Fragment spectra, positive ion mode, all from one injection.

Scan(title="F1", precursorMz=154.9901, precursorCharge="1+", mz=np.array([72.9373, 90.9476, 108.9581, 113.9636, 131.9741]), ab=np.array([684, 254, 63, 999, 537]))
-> Likely inorganic or metal-containing ion. (p = 0.80). RT 3.6 min.

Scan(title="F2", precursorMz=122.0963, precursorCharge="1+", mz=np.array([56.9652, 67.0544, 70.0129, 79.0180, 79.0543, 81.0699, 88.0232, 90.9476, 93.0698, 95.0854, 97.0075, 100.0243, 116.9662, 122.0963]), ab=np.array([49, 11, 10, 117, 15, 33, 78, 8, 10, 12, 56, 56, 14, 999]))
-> Best ion formula, uncertain: C8H12N+. RT 3.6 min.

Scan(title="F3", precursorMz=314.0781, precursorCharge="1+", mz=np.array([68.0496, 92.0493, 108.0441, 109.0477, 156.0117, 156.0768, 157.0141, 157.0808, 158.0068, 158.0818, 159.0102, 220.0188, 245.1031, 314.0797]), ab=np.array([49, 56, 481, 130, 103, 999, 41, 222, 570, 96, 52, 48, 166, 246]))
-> Small ions: 156.0768 C6H10N3O2+, 108.0441 C6H6NO+, 92.0493 C6H6N+. RT 3.7 min.

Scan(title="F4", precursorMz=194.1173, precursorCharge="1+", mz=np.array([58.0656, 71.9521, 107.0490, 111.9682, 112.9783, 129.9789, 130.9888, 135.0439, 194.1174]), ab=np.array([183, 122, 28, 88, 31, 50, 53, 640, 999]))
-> C11H16NO2+; most likely C11H16NO2 as [M]+. No structure assigned. (p = 0.81). RT 3.7 min.
Fragment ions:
  m/z 58.0656 C3H8N+
  m/z 107.0490 C7H7O+ (loss of C4H9NO)
  m/z 135.0439 C8H7O2+ (loss of C3H9N)
  m/z 194.1174 C11H16NO2+ (precursor)
Ranked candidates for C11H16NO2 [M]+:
  48% (4-carboxyphenyl)methyl-trimethylazanium, C[N+](C)(C)Cc1ccc(C(=O)O)cc1
  3% (3-carboxyphenyl)methyl-trimethylazanium, C[N+](C)(C)Cc1cccc(C(=O)O)c1
  49% none of these

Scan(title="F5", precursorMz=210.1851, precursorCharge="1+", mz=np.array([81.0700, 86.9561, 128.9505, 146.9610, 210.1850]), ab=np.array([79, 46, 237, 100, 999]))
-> Ion formula C13H24NO+; adduct and structure open. This scan alone may not settle the call. RT 3.7 min.

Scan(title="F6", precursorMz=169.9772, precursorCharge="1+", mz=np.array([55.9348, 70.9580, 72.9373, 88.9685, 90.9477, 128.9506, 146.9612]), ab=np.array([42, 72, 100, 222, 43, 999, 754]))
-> Likely inorganic or metal-containing ion. (p = 0.80). RT 3.8 min.

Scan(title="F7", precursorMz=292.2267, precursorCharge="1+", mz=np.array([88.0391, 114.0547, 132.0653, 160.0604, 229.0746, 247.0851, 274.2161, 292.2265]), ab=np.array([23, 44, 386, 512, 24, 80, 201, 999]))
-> Best ion formula, uncertain: C18H30NO2+. RT 4.0 min.

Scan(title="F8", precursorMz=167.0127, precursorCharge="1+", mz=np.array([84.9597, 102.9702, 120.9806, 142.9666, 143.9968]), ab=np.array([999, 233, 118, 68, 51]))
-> Likely inorganic or metal-containing ion. (p = 0.80). RT 4.0 min.

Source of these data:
Organism: Homo sapiens
Acquired on: Q Exactive
Sample: sampling clock time: 23:15; extract: methanol-water (4:1); method: C18 positive mode Q Exactive; clinical group: sleep deprivation; time: Visit1; material: blood plasma
Project: ONR Primary - Human-Plasma
